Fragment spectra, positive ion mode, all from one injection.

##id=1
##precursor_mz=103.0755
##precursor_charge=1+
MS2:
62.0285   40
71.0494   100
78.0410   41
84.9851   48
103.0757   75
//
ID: Likely formula C5H10O2 ([M+H]+, ion C5H11O2+). Retention 8.3 min. CE 35.

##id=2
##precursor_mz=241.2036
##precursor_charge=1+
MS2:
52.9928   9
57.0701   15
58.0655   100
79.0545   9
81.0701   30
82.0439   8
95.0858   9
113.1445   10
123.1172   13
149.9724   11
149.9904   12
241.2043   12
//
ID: Reads as multiply charged ion. Another ion of the same compound would help confirm this. (p = 0.90) The spectrum may be mixed. Retention 8.3 min. CE 35.

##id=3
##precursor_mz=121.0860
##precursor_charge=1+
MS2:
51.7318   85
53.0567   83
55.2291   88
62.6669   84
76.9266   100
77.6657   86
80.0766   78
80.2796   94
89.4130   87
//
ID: Ion formula probably C5H13O3+. Some main peaks are unassigned, so the spectrum may be mixed. Retention 8.3 min. CE 35.

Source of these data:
Organism or sample type: Vibrio cholerae
Mass spectrometer: Thermo Fusion Orbitrap
Sample metadata: strain: N16961 background; material: bacterial cells; method: rp pos; sample source: Bacterial origin; factor: mutanat
Data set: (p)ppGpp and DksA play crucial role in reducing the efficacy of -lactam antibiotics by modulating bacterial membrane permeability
